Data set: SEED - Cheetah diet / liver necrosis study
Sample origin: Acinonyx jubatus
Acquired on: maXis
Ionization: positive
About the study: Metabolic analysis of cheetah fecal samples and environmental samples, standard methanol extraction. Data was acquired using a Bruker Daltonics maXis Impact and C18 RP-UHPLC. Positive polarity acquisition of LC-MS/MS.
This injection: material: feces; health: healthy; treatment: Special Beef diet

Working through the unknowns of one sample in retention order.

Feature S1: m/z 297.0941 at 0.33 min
# large, > 15 %
102.038 [C4H8NS+] / 106.999 [C3H7S2+] / 121.065 [C8H9O+] / 122.060 [C7H8NO+] / 131.017 [C5H7O2S+] / 132.066 [C5H10NO3+] / 136.077 [C8H10NO+] / 148.042 / 253.156
# small, ≤ 15 %
91.056 / 110.071 / 113.007 / 114.060 / 147.046 / 150.056 [C8H8NO2+] / 166.097 / 180.015 [C5H10NO2S2+] / 180.080
Which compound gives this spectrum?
[M+H]+ of C10H20N2O4S2; best candidate, uncertain: Penicillamine disulfide, CC(C)(SSC(C)(C)C(N)C(=O)O)C(N)C(=O)O. Likely class: Carboxylic acids and derivatives. Confidence 0.58.
Candidates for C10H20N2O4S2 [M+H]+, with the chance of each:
  Penicillamine disulfide, CC(C)(SSC(C)(C)C(N)C(=O)O)C(N)C(=O)O: 58%
  not listed: 42%

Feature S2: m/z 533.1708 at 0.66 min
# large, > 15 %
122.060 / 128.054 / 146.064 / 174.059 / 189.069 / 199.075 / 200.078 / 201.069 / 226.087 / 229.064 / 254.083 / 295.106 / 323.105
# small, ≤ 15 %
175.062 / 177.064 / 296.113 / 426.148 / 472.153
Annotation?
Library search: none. No confident formula. Fragments with one fitting formula: 122.060 C7H8NO+.

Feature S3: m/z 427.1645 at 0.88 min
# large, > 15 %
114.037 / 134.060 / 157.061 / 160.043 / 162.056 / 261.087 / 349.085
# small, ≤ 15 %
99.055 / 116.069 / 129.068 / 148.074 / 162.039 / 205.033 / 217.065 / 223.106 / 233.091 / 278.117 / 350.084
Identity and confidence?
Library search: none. Ranked ion formulas (unconfirmed): C18H27N4O6S+, score 0.10. Fragments with one fitting formula: 157.061 C6H9N2O3+, 99.055 C4H7N2O+.

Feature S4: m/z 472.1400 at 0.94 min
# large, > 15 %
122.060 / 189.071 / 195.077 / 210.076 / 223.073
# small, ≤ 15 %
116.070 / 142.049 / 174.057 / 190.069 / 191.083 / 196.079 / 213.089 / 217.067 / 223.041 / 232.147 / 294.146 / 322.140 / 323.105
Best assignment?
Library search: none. No confident formula. Fragments with one fitting formula: 122.060 C7H8NO+, 116.070 C5H10NO2+.

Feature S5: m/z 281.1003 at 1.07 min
# large, > 15 %
120.082 / 136.062 [C5H6N5+] / 162.042 [C6H4N5O+]
# small, ≤ 15 %
119.038 / 174.060 / 175.086
What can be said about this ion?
[M+H]+ of C10H12N6O4; best candidate, uncertain: 3-hydroxy-2-(7H-purin-6-ylcarbamoylamino)butanoic acid, CC(O)C(NC(=O)Nc1ncnc2nc[nH]c12)C(=O)O. Confidence 0.64.
Candidates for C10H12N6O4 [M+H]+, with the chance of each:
  3-hydroxy-2-(7H-purin-6-ylcarbamoylamino)butanoic acid, CC(O)C(NC(=O)Nc1ncnc2nc[nH]c12)C(=O)O: 64%
  not listed: 36%

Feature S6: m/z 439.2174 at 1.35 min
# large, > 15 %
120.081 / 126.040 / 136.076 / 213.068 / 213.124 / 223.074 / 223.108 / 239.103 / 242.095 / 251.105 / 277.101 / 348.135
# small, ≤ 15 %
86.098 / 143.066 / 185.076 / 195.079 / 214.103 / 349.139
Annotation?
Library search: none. No confident formula. Fragments with one fitting formula: 120.081 C8H10N+. Often a marker: 120.081 (phenylalanine immonium); isomers are possible.

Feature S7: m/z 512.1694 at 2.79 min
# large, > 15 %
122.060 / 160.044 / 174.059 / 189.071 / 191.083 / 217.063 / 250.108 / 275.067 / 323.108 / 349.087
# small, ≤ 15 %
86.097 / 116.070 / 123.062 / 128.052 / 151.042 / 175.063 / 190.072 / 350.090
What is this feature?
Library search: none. No confident formula. Fragments with one fitting formula: 116.070 C5H10NO2+, 86.097 C5H12N+.

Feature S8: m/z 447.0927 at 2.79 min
# large, > 15 %
271.060 [C15H11O5+] / 272.063
# small, ≤ 15 %
70.066 / 86.097 / 129.103 / 136.077 / 154.048 / 156.080 / 157.100 / 160.046 / 173.127 / 183.113 / 187.109 / 201.121 / 235.106 / 253.116 / 273.063 / 350.172
Which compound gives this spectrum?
The ion is C21H19O11+. A better scan would help confirm this. Confidence 0.91.

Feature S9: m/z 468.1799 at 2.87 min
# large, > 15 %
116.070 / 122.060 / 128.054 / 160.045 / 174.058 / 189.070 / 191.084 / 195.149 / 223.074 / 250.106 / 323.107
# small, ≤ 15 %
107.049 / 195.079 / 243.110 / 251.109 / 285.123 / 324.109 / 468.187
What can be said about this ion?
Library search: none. No confident formula. Fragments with one fitting formula: 116.070 C5H10NO2+.

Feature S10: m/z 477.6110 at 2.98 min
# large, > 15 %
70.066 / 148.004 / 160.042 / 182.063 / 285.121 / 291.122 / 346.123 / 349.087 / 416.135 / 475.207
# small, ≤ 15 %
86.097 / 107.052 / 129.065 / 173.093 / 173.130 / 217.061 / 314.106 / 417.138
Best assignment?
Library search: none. No confident formula. Fragments with one fitting formula: 86.097 C5H12N+, 70.066 C4H8N+. Often a marker: 70.066 (proline immonium); isomers are possible.

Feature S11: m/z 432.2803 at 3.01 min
# large, > 15 %
89.060 [C4H9O2+] / 133.087 [C6H13O3+] / 177.112 [C8H17O4+] / 255.064
# small, ≤ 15 %
74.061 / 86.097 [C5H12N+] / 87.044 [C4H7O2+] / 120.082 / 134.091 / 136.076 [C8H10NO+] / 160.043 / 175.096 [C8H15O4+] / 175.122 / 192.104 / 228.143 / 256.070 / 283.174 / 415.250
Which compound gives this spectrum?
Best ion formula, uncertain: C18H42NO10+. Confidence 0.54.

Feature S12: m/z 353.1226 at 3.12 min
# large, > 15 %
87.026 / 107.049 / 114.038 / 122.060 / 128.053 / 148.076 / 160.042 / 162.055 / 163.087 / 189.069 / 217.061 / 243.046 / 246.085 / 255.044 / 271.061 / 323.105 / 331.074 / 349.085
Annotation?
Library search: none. No confident formula. Fragments with one fitting formula: 122.060 C7H8NO+.

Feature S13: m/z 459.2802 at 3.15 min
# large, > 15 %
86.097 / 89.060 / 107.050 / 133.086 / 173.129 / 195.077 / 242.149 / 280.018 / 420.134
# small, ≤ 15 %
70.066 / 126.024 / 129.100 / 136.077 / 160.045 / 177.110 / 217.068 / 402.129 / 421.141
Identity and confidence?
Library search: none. No confident formula. Fragments with one fitting formula: 107.050 C7H7O+, 89.060 C4H9O2+, 86.097 C5H12N+. Often a marker: 89.060 (polyethylene glycol unit), 86.097 (leucine or isoleucine immonium); isomers are possible.

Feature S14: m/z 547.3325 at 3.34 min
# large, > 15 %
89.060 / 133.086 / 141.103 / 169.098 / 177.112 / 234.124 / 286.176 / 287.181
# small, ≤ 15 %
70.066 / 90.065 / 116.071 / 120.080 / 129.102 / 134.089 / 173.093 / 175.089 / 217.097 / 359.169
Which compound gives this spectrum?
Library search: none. No confident formula. Fragments with one fitting formula: 141.103 C7H13N2O+, 133.086 C6H13O3+, 116.071 C5H10NO2+, 89.060 C4H9O2+, 70.066 C4H8N+. Often a marker: 133.086 (polyethylene glycol unit), 89.060 (polyethylene glycol unit); isomers are possible.

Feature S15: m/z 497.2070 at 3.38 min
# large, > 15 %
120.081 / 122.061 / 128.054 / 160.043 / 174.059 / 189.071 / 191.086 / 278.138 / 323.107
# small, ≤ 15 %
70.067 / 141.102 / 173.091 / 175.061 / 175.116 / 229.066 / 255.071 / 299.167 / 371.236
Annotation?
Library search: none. No confident formula. Fragments with one fitting formula: 120.081 C8H10N+. Often a marker: 120.081 (phenylalanine immonium); isomers are possible.

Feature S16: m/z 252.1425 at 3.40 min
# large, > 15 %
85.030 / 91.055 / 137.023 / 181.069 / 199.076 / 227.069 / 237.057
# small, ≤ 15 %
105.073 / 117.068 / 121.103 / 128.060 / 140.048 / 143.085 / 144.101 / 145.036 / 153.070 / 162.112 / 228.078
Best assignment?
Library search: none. No confident formula.

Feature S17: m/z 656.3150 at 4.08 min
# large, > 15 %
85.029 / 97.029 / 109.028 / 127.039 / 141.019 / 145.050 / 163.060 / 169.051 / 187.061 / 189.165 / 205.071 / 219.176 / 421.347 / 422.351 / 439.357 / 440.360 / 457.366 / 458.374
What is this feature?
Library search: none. No confident formula. Fragments with one fitting formula: 127.039 C6H7O3+, 97.029 C5H5O2+, 85.029 C4H5O2+.

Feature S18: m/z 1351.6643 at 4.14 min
# large, > 15 %
460.252 [C26H38NO4S+] / 478.262 / 496.274 / 514.284 / 515.288
# small, ≤ 15 %
335.241 / 461.256 / 479.267 / 480.266 / 497.277 / 516.285 / 676.336 / 677.337 / 1027.558
Which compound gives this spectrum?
C64H107N2O24S2+; most likely C32H53NO12S as [2M+H]+. No structure assigned. Likely class: Steroids and steroid derivatives. Another ion of the same compound would help confirm this. Confidence 0.74.

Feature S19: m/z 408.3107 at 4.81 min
# large, > 15 %
100.076 [C5H10NO+] / 199.147 / 209.127 / 211.147 / 213.164 [C16H21+] / 227.144 / 227.181 / 241.194 / 295.242 [C22H31+] / 319.242 [C24H31+] / 337.254 [C24H33O+] / 338.253 / 354.279 [C24H36NO+] / 355.282
# small, ≤ 15 %
147.118 [C11H15+] / 159.117 [C12H15+] / 173.134 / 185.134
Identity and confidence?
C24H42NO4+; most likely C24H41NO4 as [M+H]+. No structure assigned. Likely class: Steroids and steroid derivatives. Confidence 0.89.
Candidates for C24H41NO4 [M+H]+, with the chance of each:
  CC(CCC(N)=O)C1CCC2C3C(O)CC4CC(O)CCC4(C)C3CC(O)C12C: 45%
  CC(CCC(=O)O)C1CCC2C3C(O)CC4CC(N)CCC4(C)C3CC(O)C12C: 5%
  not listed: 50%

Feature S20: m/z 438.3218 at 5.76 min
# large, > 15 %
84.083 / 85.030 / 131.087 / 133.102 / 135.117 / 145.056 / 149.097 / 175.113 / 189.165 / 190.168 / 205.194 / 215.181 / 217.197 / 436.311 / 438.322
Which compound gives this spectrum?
Best ion formula, uncertain: C25H44NO5+. A better scan would help confirm this.

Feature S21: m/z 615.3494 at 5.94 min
# large, > 15 %
439.320 [C27H44NaO3+] / 440.322 / 457.330 [C27H46NaO4+]
# small, ≤ 15 %
199.022 [C6H8NaO6+] / 217.035 [C8H9O7+] / 382.314 / 399.321 / 441.324 / 458.340 / 473.294 / 540.013 / 558.002 / 615.344
Annotation?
C33H52NaO9+; most likely C33H52O9 as [M+Na]+. No structure assigned. Likely class: Steroids and steroid derivatives. Confidence 0.84.
Candidates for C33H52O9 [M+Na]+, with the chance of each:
  C=C1CCC(O)CC1=CC=C1CCCC2(C)C1CCC2C(C)CCC(OC1OC(C(=O)O)C(O)C(O)C1O)C(C)(C)O: 18%
  not listed: 82%
